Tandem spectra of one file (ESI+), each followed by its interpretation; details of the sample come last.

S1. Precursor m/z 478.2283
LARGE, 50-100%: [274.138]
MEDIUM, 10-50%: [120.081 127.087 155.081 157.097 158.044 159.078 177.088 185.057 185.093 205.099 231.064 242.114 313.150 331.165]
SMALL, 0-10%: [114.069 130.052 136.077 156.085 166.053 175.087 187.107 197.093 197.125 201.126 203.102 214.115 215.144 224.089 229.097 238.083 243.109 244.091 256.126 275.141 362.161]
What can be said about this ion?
Ion formula probably C22H32N5O7+. The call may need more than this one scan. It comes off at 150 s.
Structure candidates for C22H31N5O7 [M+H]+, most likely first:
NC(=O)CCC(NC(=O)C(N)Cc1ccccc1)C(=O)N1CCCC1C(=O)NC(CO)C(=O)O (in silico), p=0.12
not listed, p=0.88
Peak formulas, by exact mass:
120.081: C8H10N+
127.087: C6H11N2O+
136.077: C8H10NO+
155.081: C7H11N2O2+
157.097: C7H13N2O2+
175.087: C10H11N2O+
177.088: C6H13N2O4+
185.057: C7H9N2O4+
185.093: C8H13N2O3+
187.107: C8H15N2O3+
197.093: C9H13N2O3+
197.125: C5H17N4O4+
201.126: C9H17N2O3+
205.099: C11H13N2O2+
215.144: C15H19O+
224.089: C6H14N3O6+
229.097: C13H13N2O2+
238.083: C10H12N3O4+
242.114: C10H16N3O4+
243.109: C9H15N4O4+
256.126: C6H18N5O6+
274.138: C6H20N5O7+
313.150: C13H21N4O5+ (C9H11NO2 lost)

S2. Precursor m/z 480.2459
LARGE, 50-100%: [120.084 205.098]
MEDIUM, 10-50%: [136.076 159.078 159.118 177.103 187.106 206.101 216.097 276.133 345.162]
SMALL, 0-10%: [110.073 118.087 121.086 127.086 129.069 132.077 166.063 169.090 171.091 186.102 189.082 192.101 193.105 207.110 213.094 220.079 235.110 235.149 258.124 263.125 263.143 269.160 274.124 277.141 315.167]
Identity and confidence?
Small ions: 159.118 C12H15+, 118.087 C5H12NO2+. It comes off at 159 s.

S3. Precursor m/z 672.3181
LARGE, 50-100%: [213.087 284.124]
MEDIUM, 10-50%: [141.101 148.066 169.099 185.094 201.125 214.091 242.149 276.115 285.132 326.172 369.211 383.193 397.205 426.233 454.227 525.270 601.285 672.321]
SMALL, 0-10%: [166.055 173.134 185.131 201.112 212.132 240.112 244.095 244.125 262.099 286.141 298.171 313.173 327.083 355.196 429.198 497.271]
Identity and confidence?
Ion formula probably C28H46N7O12+. It comes off at 144 s.
Peak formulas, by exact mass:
169.099: C8H13N2O2+
173.134: C13H17+
185.094: C8H13N2O3+
201.125: C9H17N2O3+
244.125: C5H18N5O6+
298.171: C9H24N5O6+
601.285: C25H41N6O11+ (C3H5NO lost)
672.321: precursor

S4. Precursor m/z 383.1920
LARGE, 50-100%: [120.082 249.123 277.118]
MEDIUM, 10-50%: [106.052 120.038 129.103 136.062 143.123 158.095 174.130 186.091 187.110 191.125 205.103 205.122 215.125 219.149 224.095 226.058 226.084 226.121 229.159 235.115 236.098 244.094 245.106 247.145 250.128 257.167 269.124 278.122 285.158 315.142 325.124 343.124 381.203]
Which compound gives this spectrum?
Small ions: 129.103 C6H13N2O+, 120.082 C8H10N+. Often a marker: 120.082 (phenylalanine immonium); isomers are possible. It comes off at 163 s.

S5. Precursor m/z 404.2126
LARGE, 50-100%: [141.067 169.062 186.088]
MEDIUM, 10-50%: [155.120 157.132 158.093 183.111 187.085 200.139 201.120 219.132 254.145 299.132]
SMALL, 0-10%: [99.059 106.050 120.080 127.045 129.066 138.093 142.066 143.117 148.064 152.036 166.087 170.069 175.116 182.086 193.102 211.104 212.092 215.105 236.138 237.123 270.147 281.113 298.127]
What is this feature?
Small ions: 142.066 C10H8N+, 106.050 C3H8NO3+. It comes off at 29 s.

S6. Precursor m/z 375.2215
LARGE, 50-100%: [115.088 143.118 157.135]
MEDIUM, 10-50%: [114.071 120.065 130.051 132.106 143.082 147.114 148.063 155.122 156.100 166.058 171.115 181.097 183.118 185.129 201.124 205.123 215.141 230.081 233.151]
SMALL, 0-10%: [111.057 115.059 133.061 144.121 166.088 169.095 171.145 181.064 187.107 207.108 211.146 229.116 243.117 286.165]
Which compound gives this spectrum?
Small ions: 157.135 C8H17N2O+, 130.051 C5H8NO3+, 120.065 C4H10NO3+, 115.088 C5H11N2O+, 111.057 C5H7N2O+. It comes off at 37 s.

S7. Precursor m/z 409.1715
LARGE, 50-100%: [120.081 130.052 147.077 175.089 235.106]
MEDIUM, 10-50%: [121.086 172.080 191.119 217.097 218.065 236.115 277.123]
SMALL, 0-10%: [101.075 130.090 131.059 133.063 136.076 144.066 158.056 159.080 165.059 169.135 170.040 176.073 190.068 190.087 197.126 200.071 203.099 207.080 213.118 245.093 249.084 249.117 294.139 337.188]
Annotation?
Small ions: 169.135 C9H17N2O+, 144.066 C6H10NO3+, 120.081 C8H10N+. Often a marker: 120.081 (phenylalanine immonium); isomers are possible. It comes off at 43 s.

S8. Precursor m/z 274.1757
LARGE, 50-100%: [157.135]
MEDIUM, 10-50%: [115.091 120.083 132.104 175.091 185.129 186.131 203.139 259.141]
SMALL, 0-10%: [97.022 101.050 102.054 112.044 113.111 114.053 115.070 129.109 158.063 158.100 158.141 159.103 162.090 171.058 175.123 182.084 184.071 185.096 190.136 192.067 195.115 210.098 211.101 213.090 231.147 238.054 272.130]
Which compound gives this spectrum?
Ion C12H24N3O4+, likely [M+H]+ of C12H23N3O4; structure open. Much of the strong signal is not assigned to this ion. It comes off at 39 s.

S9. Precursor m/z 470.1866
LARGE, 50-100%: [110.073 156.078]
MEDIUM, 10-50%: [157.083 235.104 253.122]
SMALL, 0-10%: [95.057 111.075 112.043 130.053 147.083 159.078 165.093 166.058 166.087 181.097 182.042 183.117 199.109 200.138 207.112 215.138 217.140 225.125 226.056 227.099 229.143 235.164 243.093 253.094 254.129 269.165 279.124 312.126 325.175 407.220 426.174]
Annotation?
Ion formula probably C19H28N5O9+. This ion alone may not settle the call. It comes off at 53 s.
Peak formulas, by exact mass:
110.073: C5H8N3+
159.078: C6H11N2O3+
165.093: C10H13O2+
166.087: C9H12NO2+
181.097: C9H13N2O2+
182.042: C3H8N3O6+
183.117: C14H15+
199.109: C9H15N2O3+
225.125: C11H17N2O3+
227.099: C5H15N4O6+
235.104: C7H15N4O5+
254.129: C15H16N3O+
269.165: C17H21N2O+

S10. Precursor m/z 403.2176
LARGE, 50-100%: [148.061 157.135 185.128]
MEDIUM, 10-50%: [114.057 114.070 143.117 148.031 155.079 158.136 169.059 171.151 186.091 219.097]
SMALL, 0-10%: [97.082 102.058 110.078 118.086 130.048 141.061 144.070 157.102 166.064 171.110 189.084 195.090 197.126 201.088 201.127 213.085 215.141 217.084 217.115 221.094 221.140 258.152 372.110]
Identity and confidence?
Ion formula probably C17H31N4O7+. It comes off at 46 s.
Structure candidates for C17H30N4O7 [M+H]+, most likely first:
CC(C)CC(NC(=O)C(C)N)C(=O)NC(C)C(=O)NC(CCC(=O)O)C(=O)O, p=0.20
not listed, p=0.80
Peak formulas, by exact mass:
118.086: C5H12NO2+
148.061: C5H10NO4+
157.102: C12H13+
157.135: C8H17N2O+
171.151: C9H19N2O+
185.128: C9H17N2O2+
197.126: C5H17N4O4+
201.088: C8H13N2O4+
201.127: C14H17O+
215.141: C10H19N2O3+ (C7H12N2O4 lost)
219.097: C8H15N2O5+ (C9H16N2O2 lost)
221.094: C11H13N2O3+ (C6H18N2O4 lost)
258.152: C16H20NO2+ (CH11N3O5 lost)

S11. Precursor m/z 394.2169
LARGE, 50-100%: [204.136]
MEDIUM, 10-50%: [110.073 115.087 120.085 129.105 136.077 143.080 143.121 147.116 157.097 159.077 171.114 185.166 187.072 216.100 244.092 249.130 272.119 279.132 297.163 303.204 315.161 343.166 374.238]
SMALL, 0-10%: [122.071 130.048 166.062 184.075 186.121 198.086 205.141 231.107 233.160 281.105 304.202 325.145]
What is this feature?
Small ions: 115.087 C5H11N2O+. It comes off at 161 s.

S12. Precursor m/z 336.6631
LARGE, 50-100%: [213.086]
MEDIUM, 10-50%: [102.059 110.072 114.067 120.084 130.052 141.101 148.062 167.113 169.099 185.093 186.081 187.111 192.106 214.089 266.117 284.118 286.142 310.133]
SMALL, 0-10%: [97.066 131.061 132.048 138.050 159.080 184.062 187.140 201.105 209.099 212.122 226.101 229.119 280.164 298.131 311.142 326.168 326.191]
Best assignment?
Small ions: 97.066 C6H9O+. It comes off at 149 s.

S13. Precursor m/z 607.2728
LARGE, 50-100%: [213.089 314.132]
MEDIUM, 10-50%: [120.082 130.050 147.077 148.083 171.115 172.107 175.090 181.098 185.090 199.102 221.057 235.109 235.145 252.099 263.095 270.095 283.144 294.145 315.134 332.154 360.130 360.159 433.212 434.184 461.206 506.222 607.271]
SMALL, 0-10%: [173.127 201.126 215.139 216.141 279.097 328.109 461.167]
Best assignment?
Small ions: 130.050 C5H8NO3+, 120.082 C8H10N+. Often a marker: 120.082 (phenylalanine immonium); isomers are possible. It comes off at 151 s.

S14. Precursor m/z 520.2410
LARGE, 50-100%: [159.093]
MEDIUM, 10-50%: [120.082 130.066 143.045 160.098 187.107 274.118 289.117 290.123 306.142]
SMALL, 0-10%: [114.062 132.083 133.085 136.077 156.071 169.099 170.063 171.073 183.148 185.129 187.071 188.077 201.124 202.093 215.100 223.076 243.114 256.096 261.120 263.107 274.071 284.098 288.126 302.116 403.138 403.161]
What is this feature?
Small ions: 143.045 C5H7N2O3+, 130.066 C9H8N+, 120.082 C8H10N+. Often a marker: 130.066 (indole methylene); isomers are possible. It comes off at 164 s.

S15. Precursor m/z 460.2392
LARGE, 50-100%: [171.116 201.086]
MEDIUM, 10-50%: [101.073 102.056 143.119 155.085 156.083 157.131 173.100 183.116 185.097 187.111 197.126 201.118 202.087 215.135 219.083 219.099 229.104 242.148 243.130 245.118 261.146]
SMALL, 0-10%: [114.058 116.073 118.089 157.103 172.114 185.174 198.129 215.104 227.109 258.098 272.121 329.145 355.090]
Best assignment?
Small ions: 172.114 C12H14N+, 102.056 C4H8NO2+. It comes off at 57 s.

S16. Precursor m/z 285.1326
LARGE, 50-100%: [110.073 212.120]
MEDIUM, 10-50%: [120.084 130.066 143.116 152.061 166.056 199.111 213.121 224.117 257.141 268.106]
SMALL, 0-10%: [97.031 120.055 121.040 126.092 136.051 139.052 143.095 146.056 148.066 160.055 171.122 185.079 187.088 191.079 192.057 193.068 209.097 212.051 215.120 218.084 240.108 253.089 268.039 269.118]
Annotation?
Neutral losses: CO to 257.141. Small ions: 130.066 C9H8N+. It comes off at 54 s.

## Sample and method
Source given for the study: animalia
Mass spectrometer: maXis
Preparation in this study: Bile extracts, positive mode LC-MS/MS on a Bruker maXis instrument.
Method: positive mode LC-MS/MS, maXis
Material: bile
Study: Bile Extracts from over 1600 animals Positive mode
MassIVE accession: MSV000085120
